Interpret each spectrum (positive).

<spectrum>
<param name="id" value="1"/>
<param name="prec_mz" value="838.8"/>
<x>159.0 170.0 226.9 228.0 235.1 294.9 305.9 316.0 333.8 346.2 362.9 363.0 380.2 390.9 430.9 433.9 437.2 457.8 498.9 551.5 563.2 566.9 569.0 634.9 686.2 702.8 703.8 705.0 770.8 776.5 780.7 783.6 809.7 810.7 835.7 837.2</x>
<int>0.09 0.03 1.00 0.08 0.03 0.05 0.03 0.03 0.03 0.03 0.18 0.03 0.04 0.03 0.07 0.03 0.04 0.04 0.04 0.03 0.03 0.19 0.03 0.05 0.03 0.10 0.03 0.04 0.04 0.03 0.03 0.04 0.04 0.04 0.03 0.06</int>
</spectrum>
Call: Probably not a sample metabolite as such: salt cluster ion, C9H11N2O25Na11K+. A better scan would help confirm this. Retention time: 751 s.

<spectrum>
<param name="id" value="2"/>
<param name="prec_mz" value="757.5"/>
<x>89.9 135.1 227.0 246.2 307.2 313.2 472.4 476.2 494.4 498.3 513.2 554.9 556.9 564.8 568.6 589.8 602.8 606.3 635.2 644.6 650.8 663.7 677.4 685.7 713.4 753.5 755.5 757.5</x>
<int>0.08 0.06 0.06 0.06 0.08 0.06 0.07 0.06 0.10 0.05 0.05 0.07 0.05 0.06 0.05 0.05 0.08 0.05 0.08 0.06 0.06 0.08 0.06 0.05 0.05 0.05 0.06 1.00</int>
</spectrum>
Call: Ion formula probably C38H77O14+. A better scan would help confirm this. Retention time: 430 s.

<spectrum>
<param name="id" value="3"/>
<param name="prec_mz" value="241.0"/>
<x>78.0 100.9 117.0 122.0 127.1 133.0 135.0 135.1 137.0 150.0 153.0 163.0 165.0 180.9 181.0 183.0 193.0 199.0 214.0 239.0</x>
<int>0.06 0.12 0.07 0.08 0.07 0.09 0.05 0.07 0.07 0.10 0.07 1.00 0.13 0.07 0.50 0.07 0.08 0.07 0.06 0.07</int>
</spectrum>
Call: Likely inorganic or metal-containing ion. Retention time: 63 s.

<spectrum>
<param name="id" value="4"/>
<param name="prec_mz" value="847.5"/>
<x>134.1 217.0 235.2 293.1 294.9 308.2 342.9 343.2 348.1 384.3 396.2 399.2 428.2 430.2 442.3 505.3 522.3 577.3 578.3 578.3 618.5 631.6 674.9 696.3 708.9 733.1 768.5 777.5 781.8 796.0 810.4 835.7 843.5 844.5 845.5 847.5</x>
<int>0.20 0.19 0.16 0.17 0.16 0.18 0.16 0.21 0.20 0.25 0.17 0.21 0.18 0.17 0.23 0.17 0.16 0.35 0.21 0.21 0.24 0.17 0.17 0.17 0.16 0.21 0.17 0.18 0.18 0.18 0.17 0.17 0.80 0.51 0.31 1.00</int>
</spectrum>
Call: Ion formula probably C42H79Cl4N2O6+. Another ion of the same compound would help confirm this. Retention time: 403 s.

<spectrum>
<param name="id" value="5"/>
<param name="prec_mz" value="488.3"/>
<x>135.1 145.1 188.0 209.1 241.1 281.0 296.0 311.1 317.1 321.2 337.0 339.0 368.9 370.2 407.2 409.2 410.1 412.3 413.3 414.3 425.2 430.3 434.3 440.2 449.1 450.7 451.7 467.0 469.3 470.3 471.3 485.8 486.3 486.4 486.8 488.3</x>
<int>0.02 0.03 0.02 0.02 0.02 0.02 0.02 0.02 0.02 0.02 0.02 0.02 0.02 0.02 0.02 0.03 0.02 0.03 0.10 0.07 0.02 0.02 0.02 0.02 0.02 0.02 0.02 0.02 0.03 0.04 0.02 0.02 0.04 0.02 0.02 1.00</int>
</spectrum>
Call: Ion formula probably C26H43NNaO6+. A better scan would help confirm this. Retention time: 180 s.

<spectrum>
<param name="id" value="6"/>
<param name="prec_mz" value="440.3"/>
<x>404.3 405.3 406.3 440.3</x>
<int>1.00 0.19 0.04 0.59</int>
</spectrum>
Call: C23H44ClNNaO3+; most likely C23H44ClNO3 as [M+Na]+. No structure assigned. Retention time: 473 s.
Candidates for C23H44ClNO3 [M+Na]+, with the chance of each: Columbamide H, CCCCCCCCC(Cl)CCCCC=CCCC(=O)N(C)C(CO)COC, p=0.26; methyl 3-chloro-2-hydroxyiminodocosanoate, CCCCCCCCCCCCCCCCCCCC(Cl)C(=NO)C(=O)OC, p=0.04; other, p=0.70

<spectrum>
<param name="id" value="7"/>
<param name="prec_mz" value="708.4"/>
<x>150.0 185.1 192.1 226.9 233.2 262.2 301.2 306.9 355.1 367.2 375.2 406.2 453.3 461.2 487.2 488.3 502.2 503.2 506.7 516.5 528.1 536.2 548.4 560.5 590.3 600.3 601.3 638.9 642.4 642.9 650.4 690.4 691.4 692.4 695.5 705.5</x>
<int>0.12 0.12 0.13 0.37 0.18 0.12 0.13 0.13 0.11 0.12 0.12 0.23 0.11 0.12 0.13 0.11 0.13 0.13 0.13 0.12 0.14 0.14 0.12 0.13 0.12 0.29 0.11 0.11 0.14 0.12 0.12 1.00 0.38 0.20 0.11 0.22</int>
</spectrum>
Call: Ion formula probably C41H50N5O6+. A better scan would help confirm this. Retention time: 563 s.

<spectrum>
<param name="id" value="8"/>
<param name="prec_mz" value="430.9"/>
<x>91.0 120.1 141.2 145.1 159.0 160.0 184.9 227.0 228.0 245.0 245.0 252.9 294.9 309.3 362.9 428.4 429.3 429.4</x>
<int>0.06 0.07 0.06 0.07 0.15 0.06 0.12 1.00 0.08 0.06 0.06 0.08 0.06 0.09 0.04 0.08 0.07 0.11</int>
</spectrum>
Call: Likely inorganic or metal-containing ion. Retention time: 657 s.

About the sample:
Sample origin: Cyanobacteria
Acquired on: maXis
Study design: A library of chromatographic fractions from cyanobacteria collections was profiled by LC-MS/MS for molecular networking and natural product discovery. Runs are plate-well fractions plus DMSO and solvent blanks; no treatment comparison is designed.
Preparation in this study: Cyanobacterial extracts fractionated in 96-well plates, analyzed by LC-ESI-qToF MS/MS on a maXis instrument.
Method: LC-ESI-qToF MS/MS, maXis
Study: Cyanobacteria
